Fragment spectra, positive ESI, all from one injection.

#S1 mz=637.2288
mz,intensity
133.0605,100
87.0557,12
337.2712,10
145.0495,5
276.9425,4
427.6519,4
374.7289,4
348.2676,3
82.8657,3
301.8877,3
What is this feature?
Small ions: 87.0557 C3H7N2O+. Candidate ion formulas, none certain: C22H41N2O19+ 0.10. RT 110 s.

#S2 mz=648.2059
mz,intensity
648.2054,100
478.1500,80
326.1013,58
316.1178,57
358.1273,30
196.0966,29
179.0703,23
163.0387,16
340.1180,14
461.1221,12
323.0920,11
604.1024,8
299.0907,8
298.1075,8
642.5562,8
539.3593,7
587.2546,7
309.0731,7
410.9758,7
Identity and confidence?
Likely formula C34H33NO12 ([M+H]+, ion C34H34NO12+). RT 198 s.
Peak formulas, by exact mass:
  648.2054 precursor
  478.1500 C26H24NO8+
  461.1221 C26H21O8+
  358.1273 C19H20NO6+
  340.1180 C19H18NO5+
  326.1013 C18H16NO5+
  323.0920 C19H15O5+
  316.1178 C17H18NO5+
  299.0907 C17H15O5+
  298.1075 C17H16NO4+
  196.0966 C10H14NO3+
  179.0703 C10H11O3+
  163.0387 C9H7O3+

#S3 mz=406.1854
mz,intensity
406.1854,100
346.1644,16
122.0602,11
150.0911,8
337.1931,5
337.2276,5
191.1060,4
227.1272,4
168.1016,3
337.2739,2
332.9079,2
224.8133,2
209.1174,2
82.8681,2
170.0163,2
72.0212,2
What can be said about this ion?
Likely formula C21H27NO7 ([M+H]+, ion C21H28NO7+). RT 300 s.
Peak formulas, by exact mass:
  406.1854 precursor
  346.1644 C19H24NO5+ loss of C2H4O2
  227.1272 C12H19O4+
  209.1174 C12H17O3+
  191.1060 C12H15O2+
  168.1016 C9H14NO2+
  150.0911 C9H12NO+
  122.0602 C7H8NO+
Chance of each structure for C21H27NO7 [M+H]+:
  0.29 Clivoline, C=CC1=CC(C)C(C)(OC(C)=O)C(=O)OCC2=CCN(C)CCC(OC1=O)C2=O
  0.71 not listed

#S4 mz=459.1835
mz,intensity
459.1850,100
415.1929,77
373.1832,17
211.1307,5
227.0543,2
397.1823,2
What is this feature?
Likely formula C19H32O11 ([M+Na]+, ion C19H32NaO11+). RT 305 s.
Peak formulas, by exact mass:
  459.1850 precursor
  415.1929 C18H32NaO9+ loss of CO2
  373.1832 C16H30NaO8+ loss of C3H2O3
  211.1307 C10H20NaO3+

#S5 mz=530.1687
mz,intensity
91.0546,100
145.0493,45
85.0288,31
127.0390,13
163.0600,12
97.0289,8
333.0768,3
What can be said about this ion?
Candidate ion formulas, none certain: C23H32NO11S+ 0.77. Under C23H32NO11S+: fragment formulas: 163.0600 C6H11O5+, 145.0493 C6H9O4+, 127.0390 C6H7O3+, 97.0289 C5H5O2+, 91.0546 C7H7+, 85.0288 C4H5O2+. RT 316 s.

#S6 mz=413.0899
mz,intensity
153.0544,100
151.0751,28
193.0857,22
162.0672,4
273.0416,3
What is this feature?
Candidate ion formulas, none certain: C18H21O9S+ 0.44. RT 332 s.

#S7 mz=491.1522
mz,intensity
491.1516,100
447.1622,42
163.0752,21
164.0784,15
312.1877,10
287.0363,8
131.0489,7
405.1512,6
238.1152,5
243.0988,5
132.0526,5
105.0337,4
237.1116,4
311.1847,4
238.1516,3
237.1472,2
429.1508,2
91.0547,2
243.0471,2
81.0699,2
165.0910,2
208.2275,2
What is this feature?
Tentative composition C22H28NaO11+. RT 356 s.
Peak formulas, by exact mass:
  491.1516 precursor
  447.1622 C21H28NaO9+ loss of CO2
  429.1508 C21H26NaO8+ loss of CH2O3
  405.1512 C19H26NaO8+ loss of C3H2O3
  287.0363 C9H12NaO9+
  243.0988 C13H16NaO3+
  243.0471 C8H12NaO7+
  237.1472 C12H22NaO3+
  237.1116 C13H17O4+
  163.0752 C10H11O2+
  131.0489 C9H7O+
  105.0337 C7H5O+
  91.0547 C7H7+

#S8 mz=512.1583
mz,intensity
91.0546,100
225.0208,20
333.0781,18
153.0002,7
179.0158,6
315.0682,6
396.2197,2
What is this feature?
Small ions: 91.0546 C7H7+. Often a marker: 91.0546 (benzyl or tropylium); isomers are possible. Candidate ion formulas, none certain: C23H30NO10S+ 0.27. RT 359 s.

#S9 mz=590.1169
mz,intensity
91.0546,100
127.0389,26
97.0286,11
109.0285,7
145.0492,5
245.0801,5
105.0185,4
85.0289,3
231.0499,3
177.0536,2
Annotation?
Small ions: 109.0285 C6H5O2+, 97.0286 C5H5O2+, 91.0546 C7H7+. Often a marker: 91.0546 (benzyl or tropylium); isomers are possible. Candidate ion formulas, none certain: C23H28NO15S+ 0.33. RT 423 s.

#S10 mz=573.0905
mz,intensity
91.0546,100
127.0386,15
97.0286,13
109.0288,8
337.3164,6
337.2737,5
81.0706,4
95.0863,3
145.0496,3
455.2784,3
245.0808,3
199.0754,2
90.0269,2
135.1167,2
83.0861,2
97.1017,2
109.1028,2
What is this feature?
Small ions: 109.0288 C6H5O2+, 97.0286 C5H5O2+, 91.0546 C7H7+. Often a marker: 91.0546 (benzyl or tropylium); isomers are possible. Candidate ion formulas, none certain: C23H25O15S+ 0.41; C19H25O20+ 0.35; C26H21O15+ 0.24. RT 423 s.

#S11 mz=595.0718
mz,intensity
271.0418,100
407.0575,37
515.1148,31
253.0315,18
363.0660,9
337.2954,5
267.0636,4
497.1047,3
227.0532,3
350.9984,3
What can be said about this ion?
Losses from the precursor: SO3 to 515.1148. Candidate ion formulas, none certain: C23H24NaO15S+ 0.68. Top candidate: [M+Na]+ of C23H24O15S. Under C23H24NaO15S+: main product ions: 515.1148 C23H24NaO12+, 363.0660 C19H16NaO4S+, 267.0636 C14H12NaO4+. RT 424 s.

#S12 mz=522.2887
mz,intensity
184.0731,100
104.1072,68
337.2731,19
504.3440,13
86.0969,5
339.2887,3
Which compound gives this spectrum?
Small ions: 104.1072 C5H14NO+, 86.0969 C5H12N+. Often a marker: 104.1072 (choline); isomers are possible. Candidate ion formulas, none certain: C28H44NO6S+ 0.35; C22H45NNaO11+ 0.24. RT 446 s.

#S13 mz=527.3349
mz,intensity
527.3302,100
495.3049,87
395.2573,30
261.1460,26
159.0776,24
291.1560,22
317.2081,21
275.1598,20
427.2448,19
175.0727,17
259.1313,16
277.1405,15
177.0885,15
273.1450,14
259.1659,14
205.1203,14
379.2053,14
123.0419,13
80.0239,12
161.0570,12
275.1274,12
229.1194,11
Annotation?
Small ions: 80.0239 C3H2N3+. RT 462 s.

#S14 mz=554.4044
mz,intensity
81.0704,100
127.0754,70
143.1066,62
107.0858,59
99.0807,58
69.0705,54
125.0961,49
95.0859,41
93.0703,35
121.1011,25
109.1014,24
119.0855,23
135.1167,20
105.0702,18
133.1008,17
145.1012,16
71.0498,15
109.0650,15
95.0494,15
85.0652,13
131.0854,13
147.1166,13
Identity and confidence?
Candidate ion formulas, none certain: C31H56NO7+ 0.84. Under C31H56NO7+: peaks explained: 147.1166 C11H15+, 145.1012 C11H13+, 143.1066 C8H15O2+, 135.1167 C10H15+, 133.1008 C10H13+, 131.0854 C10H11+, 127.0754 C7H11O2+, 125.0961 C8H13O+, 121.1011 C9H13+, 119.0855 C9H11+, 109.1014 C8H13+, 109.0650 C7H9O+, 107.0858 C8H11+, 105.0702 C8H9+, 99.0807 C6H11O+, 95.0859 C7H11+, 95.0494 C6H7O+, 93.0703 C7H9+, 85.0652 C5H9O+, 81.0704 C6H9+, 71.0498 C4H7O+, 69.0705 C5H9+. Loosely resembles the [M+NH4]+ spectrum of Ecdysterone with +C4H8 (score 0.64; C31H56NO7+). RT 476 s.

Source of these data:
Species: Cola nitida
Mass spectrometer: Orbitrap Fusion
This injection: setting: botanical garden, adult live plants; material: stem
Study: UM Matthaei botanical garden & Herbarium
